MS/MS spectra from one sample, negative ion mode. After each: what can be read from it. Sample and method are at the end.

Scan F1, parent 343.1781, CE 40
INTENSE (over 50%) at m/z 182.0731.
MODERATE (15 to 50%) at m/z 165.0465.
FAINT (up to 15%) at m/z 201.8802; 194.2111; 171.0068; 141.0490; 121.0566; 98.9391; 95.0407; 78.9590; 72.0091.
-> Candidate ion formulas, none certain: C16H28N2O4P-, score 0.09. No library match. Retention 461 s.

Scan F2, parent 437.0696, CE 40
INTENSE (over 50%) at m/z 245.0428 [C6H14O8P- (loss of C6H8O7)].
MODERATE (15 to 50%) at m/z 418.7454; 152.9952 [C3H6O5P-]; 78.9589 [O3P-].
-> Tentative composition C12H22O15P-. Retention 463 s.

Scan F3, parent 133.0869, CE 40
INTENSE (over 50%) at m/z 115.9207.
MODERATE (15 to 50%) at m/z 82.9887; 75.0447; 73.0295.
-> Ion C6H13O3-, likely [M-H]- of C6H14O3; structure open. Retention 466 s.

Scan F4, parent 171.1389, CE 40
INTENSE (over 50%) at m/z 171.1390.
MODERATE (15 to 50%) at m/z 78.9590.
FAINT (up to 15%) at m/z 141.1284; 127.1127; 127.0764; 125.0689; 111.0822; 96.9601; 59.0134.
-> Ion C10H19O2-, likely [M-H]- of C10H20O2; structure open. Retention 466 s.

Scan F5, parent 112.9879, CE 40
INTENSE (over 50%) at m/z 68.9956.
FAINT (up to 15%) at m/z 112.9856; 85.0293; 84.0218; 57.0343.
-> Tentative composition C4HO4-. This ion alone may not settle the call. The spectrum may be mixed. Retention 462 s.

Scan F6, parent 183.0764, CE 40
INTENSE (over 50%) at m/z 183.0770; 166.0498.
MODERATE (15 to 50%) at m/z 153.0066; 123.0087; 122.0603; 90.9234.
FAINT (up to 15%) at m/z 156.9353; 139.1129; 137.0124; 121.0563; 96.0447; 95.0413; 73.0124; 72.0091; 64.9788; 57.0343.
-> Ion C8H11N2O3-, likely [M-H]- of C8H12N2O3; structure open. The spectrum may be mixed. Retention 460 s.

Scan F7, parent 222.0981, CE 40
INTENSE (over 50%) at m/z 101.0243 [C4H5O3- (loss of C4H11NO3)]; 60.9929 [CHO3- (loss of C7H15NO3)].
MODERATE (15 to 50%) at m/z 73.0294 [C3H5O2- (loss of C5H11NO4)]; 58.0057; 57.0342 [C3H5O- (loss of C5H11NO5)].
FAINT (up to 15%) at m/z 130.0504 [C5H8NO3- (loss of C3H8O3)]; 102.0320; 59.9850; 59.0136 [C2H3O2- (loss of C6H13NO4)]; 53.0694.
-> Tentative composition C8H16NO6-. A better scan would help confirm this. Retention 463 s.

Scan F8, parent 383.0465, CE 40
INTENSE (over 50%) at m/z 191.0197 [C6H7O7- (loss of C6H8O7)]; 180.0656; 129.0190 [C5H5O4-]; 87.0085 [C3H3O3-].
MODERATE (15 to 50%) at m/z 338.9431; 194.9065; 116.9283; 116.8673; 104.9236; 99.0078 [C4H3O3-]; 57.0341 [C3H5O-].
-> Tentative composition C12H15O14-. Retention 461 s.

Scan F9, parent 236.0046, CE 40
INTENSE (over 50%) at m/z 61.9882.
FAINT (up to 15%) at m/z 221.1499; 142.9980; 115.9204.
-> Tentative composition C6H6NO9-. Retention 464 s.

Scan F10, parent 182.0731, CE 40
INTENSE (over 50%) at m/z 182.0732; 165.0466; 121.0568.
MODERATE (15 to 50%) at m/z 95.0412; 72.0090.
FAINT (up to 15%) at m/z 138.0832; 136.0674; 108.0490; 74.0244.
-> Tentative composition C9H10NO3-. The selected precursor is its M+2 isotope peak. Retention 467 s.

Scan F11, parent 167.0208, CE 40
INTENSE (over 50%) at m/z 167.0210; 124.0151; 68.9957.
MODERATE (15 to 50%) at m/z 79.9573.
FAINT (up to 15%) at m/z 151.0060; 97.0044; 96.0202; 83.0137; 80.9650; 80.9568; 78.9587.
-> The ion is C5H3N4O3-. The spectrum may be mixed. Retention 459 s.

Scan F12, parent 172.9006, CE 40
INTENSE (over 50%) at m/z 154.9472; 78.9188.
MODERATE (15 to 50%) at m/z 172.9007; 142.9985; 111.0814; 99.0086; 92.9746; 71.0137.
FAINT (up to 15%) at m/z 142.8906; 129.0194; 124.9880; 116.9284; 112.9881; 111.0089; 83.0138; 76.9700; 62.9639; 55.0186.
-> No confident formula. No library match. The spectrum may be mixed. Retention 458 s.

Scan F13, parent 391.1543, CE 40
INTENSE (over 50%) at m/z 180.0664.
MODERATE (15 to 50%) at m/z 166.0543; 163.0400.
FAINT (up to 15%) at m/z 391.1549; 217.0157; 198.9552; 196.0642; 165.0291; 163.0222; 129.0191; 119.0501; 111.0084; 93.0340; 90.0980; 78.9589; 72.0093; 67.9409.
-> Candidate ion formulas, none certain: C16H27N2O7S-, score 0.67. Top candidate: [M-H]- of C16H28N2O7S. Under C16H27N2O7S-: assigned ions: 196.0642 C6H14NO4S-, 180.0664 C9H10NO3-, 166.0543 C5H12NO3S-, 163.0400 C9H7O3-, 129.0191 C5H5O4-, 119.0501 C8H7O-, 111.0084 C5H3O3-, 93.0340 C6H5O-. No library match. Retention 462 s.

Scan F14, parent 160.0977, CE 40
INTENSE (over 50%) at m/z 59.0136 [C2H3O2- (loss of C5H11NO)].
MODERATE (15 to 50%) at m/z 160.0977 [precursor]; 113.9262.
FAINT (up to 15%) at m/z 143.8896; 142.8910; 142.0710; 116.9283; 116.0712 [C5H10NO2- (loss of C2H4O)]; 87.0086 [C3H3O3- (loss of C4H11N)]; 59.0348; 54.9937.
-> Ion C7H14NO3-, likely [M-H]- of C7H15NO3; structure open. The spectrum may be mixed. Retention 459 s.

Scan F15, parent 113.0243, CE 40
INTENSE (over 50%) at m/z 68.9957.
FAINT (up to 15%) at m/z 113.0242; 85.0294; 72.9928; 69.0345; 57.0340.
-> The ion is C5H5O3-. Some main peaks are unassigned, so the spectrum may be mixed. The spectrum may be mixed. Retention 458 s.

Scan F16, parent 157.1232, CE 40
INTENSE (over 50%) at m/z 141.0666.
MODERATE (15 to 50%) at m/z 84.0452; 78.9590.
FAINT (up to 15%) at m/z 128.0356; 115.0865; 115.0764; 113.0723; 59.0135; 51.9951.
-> Ion C9H17O2-, likely [M-H]- of C9H18O2; structure open. Some main peaks are unassigned, so the spectrum may be mixed. Retention 465 s.

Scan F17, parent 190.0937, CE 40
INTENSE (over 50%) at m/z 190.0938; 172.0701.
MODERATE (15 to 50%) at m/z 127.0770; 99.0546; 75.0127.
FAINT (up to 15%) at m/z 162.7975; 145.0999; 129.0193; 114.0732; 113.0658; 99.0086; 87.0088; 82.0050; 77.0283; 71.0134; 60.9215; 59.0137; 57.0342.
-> No confident formula. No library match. Retention 467 s.

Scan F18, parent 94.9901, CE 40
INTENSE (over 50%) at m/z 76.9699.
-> Tentative composition CH4O3P-. Some main peaks are unassigned, so the spectrum may be mixed. The spectrum may be mixed. Retention 460 s.

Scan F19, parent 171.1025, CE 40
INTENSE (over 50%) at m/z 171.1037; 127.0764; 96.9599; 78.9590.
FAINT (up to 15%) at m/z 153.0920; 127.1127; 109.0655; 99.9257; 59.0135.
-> The ion is C9H15O3-. The spectrum may be mixed. Retention 467 s.

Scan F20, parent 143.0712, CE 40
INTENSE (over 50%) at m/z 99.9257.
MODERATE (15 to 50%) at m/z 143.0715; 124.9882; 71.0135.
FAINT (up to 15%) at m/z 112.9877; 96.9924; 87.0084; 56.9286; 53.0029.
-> Tentative composition C7H11O3-. The spectrum may be mixed. Retention 461 s.

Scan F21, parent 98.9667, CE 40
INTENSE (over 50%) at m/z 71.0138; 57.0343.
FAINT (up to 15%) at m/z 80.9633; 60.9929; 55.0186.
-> No confident formula. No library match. The spectrum may be mixed. Retention 465 s.

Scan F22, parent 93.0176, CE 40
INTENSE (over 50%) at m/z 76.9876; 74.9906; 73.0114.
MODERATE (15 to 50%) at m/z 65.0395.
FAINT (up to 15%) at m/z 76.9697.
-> Losses from the precursor: HF to 73.0114. No confident formula. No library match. The spectrum may be mixed. Retention 458 s.

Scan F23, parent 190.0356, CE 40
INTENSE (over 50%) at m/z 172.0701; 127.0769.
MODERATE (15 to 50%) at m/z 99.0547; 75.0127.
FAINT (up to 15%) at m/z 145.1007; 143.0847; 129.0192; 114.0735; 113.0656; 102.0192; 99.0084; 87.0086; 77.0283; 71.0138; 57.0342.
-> The ion is C6H8NO6-. A better scan would help confirm this. The spectrum may be mixed. Retention 460 s.

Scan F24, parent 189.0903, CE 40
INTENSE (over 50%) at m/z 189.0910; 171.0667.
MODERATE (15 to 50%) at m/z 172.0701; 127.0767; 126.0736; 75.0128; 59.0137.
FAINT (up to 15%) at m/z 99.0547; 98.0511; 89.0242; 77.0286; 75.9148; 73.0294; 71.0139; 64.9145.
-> No confident formula. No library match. Retention 461 s.

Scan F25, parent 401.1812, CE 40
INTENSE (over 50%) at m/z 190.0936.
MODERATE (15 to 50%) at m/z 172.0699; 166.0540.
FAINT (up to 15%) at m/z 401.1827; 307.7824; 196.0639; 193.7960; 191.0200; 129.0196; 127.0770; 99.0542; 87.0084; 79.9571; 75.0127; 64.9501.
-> No confident formula. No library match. The spectrum may be mixed. Retention 463 s.

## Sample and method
Mass spectrometer: Thermo Q Exactive HF-X Orbitrap
Run details: run type: pooled QC; method: data-dependent MS/MS, negative mode; material: Brain; chromatography: HILIC; SeQuant ZIC- pHILIC (150 x 2.1mm,5um)
Project: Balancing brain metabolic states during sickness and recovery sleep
